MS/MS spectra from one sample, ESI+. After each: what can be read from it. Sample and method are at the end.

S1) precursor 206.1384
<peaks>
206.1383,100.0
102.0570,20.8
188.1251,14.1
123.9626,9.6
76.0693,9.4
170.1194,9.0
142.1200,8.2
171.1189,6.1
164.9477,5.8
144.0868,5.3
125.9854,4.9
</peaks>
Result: Composition C9H20NO4+; not identified further. Retention 2.6 min.

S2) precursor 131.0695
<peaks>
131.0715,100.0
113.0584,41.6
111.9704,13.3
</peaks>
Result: Losses from the precursor: H2O to 113.0584. Likely formula C6H10O3 ([M+H]+, ion C6H11O3+). This scan alone may not settle the call. Retention 0.8 min.

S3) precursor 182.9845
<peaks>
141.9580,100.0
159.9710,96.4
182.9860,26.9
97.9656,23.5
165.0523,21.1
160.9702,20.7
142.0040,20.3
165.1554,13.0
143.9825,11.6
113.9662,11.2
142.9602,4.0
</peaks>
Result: Reads as inorganic or metal-containing ion. Retention 1.3 min.

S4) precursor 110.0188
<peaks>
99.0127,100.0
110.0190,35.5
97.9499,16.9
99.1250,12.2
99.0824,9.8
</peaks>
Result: Probably not a sample metabolite as such: magnesium adduct ion, MgC2H4N3O+. This scan alone may not settle the call. Retention 2.6 min.

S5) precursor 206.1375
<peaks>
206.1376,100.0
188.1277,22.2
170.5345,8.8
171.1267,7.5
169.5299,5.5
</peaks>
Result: Losses from the precursor: H2O to 188.1277. [M+H]+ of C9H19NO4; best candidate, uncertain: Dexpanthenol, CC(C)(CO)C(O)C(=O)NCCCO. This scan alone may not settle the call. Retention 3.0 min.
Chance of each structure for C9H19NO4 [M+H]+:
- Dexpanthenol, CC(C)(CO)C(O)C(=O)NCCCO, p=69%
- CC(O)CNC(=O)C(O)C(C)(C)CO (in silico), p=4%
- something else, p=27%

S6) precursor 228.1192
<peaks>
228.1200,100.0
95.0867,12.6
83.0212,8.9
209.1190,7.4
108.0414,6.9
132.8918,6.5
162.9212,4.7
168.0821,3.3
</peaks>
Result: Composition C9H19NNaO4+; not identified further. This ion alone may not settle the call. Retention 3.8 min.

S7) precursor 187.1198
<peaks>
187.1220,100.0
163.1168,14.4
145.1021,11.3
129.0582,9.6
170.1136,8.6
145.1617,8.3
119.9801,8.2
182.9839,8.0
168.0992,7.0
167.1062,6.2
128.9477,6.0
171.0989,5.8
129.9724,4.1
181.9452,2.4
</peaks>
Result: Composition C10H16N2Na+; not identified further. This ion alone may not settle the call. Retention 4.4 min.

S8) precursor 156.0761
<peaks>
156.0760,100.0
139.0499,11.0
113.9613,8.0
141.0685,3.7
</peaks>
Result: Losses from the precursor: NH3 to 139.0499. Likely formula C6H9N3O2 ([M+H]+, ion C6H10N3O2+). Retention 0.8 min.

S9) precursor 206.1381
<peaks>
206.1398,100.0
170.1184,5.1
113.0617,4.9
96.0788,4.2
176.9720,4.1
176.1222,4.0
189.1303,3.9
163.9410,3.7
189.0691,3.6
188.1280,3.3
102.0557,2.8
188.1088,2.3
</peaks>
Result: Losses from the precursor: H2O to 188.1280, 2 H2O to 170.1184. Fragments: 188.1280 C9H18NO3+, 170.1184 C9H16NO2+, 102.0557 C4H8NO2+, 96.0788 C6H10N+. [M+H]+ of C9H19NO4; best candidate, uncertain: Dexpanthenol, CC(C)(CO)C(O)C(=O)NCCCO. Retention 1.4 min.

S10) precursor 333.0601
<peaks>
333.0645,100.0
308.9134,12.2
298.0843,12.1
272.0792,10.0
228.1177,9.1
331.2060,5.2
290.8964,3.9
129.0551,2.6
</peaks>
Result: Composition C12H14N4NaO4S+; not identified further. This ion alone may not settle the call. Retention 3.5 min.

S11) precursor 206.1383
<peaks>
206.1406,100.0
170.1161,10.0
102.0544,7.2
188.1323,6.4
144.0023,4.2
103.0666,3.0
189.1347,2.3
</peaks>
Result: Losses from the precursor: 2 H2O to 170.1161. Fragment formulas: 170.1161 C9H16NO2+, 102.0544 C4H8NO2+. Tentatively Dexpanthenol, CC(C)(CO)C(O)C(=O)NCCCO or a related isomer (C9H19NO4, [M+H]+). Retention 4.5 min.
Chance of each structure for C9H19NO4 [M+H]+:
- Dexpanthenol, CC(C)(CO)C(O)C(=O)NCCCO, p=17%
- something else, p=83%

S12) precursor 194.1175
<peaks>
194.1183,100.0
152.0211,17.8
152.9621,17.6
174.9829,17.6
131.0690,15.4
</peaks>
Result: Ion formula probably C11H16NO2+. Retention 1.0 min.

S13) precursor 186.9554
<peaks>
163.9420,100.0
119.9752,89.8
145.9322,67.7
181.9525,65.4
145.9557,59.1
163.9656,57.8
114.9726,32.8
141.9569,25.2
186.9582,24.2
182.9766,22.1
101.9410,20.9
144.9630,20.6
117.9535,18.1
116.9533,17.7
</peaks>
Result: Reads as inorganic or metal-containing ion. This scan alone may not settle the call. Retention 0.8 min.

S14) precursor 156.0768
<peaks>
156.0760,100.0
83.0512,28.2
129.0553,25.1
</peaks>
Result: Composition C6H10N3O2+; not identified further. This scan alone may not settle the call. Retention 1.2 min.

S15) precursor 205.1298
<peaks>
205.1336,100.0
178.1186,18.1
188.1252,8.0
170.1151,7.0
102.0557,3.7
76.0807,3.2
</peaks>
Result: Losses from the precursor: HCN to 178.1186. Low-mass fragments fit 102.0557 C4H8NO2+. Tentative formulas, best first: C7H17N4O3+ (score 0.26, explains 87%). Retention 3.3 min.

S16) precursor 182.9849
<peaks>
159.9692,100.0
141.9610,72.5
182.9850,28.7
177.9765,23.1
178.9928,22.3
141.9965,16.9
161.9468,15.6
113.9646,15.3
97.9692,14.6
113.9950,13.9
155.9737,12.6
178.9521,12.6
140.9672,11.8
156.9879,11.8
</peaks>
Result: Reads as inorganic or metal-containing ion. Retention 0.8 min.

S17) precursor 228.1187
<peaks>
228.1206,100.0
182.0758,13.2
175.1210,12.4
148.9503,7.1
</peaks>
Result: Losses from the precursor: C2H6O to 182.0758. Ion formula probably C9H19NNaO4+. This ion alone may not settle the call. Retention 2.7 min.

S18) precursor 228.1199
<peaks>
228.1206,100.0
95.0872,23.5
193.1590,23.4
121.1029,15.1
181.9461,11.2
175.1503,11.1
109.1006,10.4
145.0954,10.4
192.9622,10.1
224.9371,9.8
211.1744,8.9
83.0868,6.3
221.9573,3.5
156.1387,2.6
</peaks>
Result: Composition C9H19NNaO4+; not identified further. This ion alone may not settle the call. Retention 4.5 min.

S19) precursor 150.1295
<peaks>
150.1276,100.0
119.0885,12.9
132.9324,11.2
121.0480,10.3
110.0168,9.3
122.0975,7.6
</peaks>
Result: Losses from the precursor: C2H4 to 122.0975, CH5N to 119.0885. Ion formula probably C10H16N+. This scan alone may not settle the call. Retention 1.3 min.

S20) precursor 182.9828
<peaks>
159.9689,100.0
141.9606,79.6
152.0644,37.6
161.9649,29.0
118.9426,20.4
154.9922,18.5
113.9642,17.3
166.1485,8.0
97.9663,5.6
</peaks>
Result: Reads as inorganic or metal-containing ion. Retention 2.9 min.

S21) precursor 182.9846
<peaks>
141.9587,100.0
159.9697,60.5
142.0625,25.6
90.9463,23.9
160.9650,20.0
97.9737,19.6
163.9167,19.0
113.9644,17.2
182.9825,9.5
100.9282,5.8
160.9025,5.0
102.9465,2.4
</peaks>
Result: Reads as inorganic or metal-containing ion. Retention 1.9 min.

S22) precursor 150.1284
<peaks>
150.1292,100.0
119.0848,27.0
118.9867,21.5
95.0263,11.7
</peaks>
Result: Composition C10H16N+; not identified further. Retention 2.9 min.

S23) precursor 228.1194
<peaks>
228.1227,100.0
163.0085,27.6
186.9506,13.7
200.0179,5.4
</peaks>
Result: Composition C9H19NNaO4+; not identified further. This ion alone may not settle the call. Retention 1.2 min.

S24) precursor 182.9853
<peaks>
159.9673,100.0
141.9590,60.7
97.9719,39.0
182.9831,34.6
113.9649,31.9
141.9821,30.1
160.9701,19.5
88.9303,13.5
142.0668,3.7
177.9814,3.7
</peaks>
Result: Reads as inorganic or metal-containing ion. Retention 2.4 min.

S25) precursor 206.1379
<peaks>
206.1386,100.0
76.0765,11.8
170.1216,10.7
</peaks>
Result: [M+H]+ of C9H19NO4; probably Dexpanthenol, CC(C)(CO)C(O)C(=O)NCCCO or a near isomer. Retention 3.1 min.
Chance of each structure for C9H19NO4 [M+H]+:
- Dexpanthenol, CC(C)(CO)C(O)C(=O)NCCCO, p=15%
- something else, p=85%

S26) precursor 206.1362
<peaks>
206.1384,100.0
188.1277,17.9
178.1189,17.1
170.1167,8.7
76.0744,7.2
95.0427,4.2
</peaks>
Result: Losses from the precursor: 2 H2O to 170.1167. Assigned ions: 188.1277 C9H18NO3+, 170.1167 C9H16NO2+, 76.0744 C3H10NO+. Tentatively Dexpanthenol, CC(C)(CO)C(O)C(=O)NCCCO or a related isomer (C9H19NO4, [M+H]+). Retention 3.3 min.
Chance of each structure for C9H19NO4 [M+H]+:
- Dexpanthenol, CC(C)(CO)C(O)C(=O)NCCCO, p=47%
- something else, p=53%

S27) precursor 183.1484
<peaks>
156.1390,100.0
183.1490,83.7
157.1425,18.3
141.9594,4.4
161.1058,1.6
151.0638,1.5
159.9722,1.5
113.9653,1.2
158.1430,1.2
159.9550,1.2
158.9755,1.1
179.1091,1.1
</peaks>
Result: Likely formula C10H18N2O ([M+H]+, ion C10H19N2O+). This scan alone may not settle the call. Retention 3.3 min.

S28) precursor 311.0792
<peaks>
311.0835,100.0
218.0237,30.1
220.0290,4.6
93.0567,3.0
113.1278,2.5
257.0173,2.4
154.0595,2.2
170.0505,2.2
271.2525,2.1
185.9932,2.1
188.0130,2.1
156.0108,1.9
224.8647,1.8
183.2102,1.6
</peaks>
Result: Fragment formulas: 218.0237 C6H8N3O4S+, 188.0130 C5H6N3O3S+, 156.0108 C6H6NO2S+, 154.0595 C6H8N3O2+. Tentatively Sulfadimethoxine, COc1cc(NS(=O)(=O)c2ccc(N)cc2)nc(OC)n1 or a related isomer (C12H14N4O4S, [M+H]+). Retention 3.2 min.
Chance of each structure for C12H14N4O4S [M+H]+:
- Sulfadimethoxine, COc1cc(NS(=O)(=O)c2ccc(N)cc2)nc(OC)n1, p=43%
- sulphamoprine, COc1cc(OC)nc(NS(=O)(=O)c2ccc(N)cc2)n1, p=12%
- Sulfadoxine, COc1ncnc(NS(=O)(=O)c2ccc(N)cc2)c1OC, p=6%
- something else, p=39%

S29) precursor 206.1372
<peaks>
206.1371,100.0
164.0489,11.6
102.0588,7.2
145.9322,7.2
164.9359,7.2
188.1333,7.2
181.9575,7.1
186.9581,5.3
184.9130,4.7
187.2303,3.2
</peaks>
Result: Composition C9H20NO4+; not identified further. This scan alone may not settle the call. Retention 0.8 min.

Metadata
Acquired on: maXis
Study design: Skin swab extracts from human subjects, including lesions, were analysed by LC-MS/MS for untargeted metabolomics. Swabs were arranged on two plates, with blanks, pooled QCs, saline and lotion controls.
This injection: run type: blank
Title: skin swabs
